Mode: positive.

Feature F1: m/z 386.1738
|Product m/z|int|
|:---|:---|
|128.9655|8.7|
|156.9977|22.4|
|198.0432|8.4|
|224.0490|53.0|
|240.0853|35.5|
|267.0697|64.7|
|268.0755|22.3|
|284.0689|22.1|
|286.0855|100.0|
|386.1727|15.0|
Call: Candidate ion formulas, none certain: C17H28N3O5S+, score 0.12. It comes off at 21.7 min.

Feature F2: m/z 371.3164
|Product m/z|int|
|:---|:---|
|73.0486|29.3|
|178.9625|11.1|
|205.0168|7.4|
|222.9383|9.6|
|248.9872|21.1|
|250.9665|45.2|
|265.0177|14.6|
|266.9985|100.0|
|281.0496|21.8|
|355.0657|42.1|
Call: Reads as siloxane background ion. Confidence 0.95. It comes off at 22.0 min.

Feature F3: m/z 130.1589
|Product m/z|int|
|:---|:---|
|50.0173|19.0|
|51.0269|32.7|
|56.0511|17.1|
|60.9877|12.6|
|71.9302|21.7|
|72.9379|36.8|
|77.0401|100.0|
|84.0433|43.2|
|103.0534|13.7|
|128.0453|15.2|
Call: The ion is C8H20N+. Much of the strong signal is not assigned to this ion. It comes off at 21.7 min.

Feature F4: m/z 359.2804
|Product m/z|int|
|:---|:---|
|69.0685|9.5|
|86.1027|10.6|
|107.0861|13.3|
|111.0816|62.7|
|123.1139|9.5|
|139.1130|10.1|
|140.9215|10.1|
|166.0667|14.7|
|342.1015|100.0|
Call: Fragments with one fitting formula: 139.1130 C9H15O+, 111.0816 C7H11O+, 107.0861 C8H11+. It comes off at 21.9 min.

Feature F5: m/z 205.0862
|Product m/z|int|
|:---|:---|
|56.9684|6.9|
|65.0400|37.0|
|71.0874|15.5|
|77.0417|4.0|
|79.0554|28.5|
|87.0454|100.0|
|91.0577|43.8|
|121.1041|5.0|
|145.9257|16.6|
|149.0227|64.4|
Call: The ion is C12H13O3+. This scan alone may not settle the call. It comes off at 22.0 min.

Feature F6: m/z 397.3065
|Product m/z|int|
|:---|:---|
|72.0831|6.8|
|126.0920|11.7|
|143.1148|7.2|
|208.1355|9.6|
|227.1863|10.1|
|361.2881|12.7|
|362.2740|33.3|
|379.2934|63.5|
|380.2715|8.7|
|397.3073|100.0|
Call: Tentative composition C22H41N2O4+. The call may need more than this one scan. It comes off at 21.8 min.

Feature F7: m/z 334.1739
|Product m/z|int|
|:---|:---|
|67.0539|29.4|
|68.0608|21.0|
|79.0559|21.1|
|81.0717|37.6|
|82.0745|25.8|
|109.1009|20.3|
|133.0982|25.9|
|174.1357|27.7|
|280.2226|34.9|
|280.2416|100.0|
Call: Fragments with one fitting formula: 109.1009 C8H13+, 67.0539 C5H7+. It comes off at 21.7 min.

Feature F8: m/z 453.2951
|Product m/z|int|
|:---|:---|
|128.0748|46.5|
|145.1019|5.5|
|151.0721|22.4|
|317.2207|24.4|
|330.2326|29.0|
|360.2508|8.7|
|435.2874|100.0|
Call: Neutral losses: H2O to 435.2874. Fragments with one fitting formula: 145.1019 C11H13+. It comes off at 21.9 min.

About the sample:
Source given for the study: vinegar
Acquired on: Agilent 5977B,  TripleTOF5600
Run details: material: commercial vinegar
Project: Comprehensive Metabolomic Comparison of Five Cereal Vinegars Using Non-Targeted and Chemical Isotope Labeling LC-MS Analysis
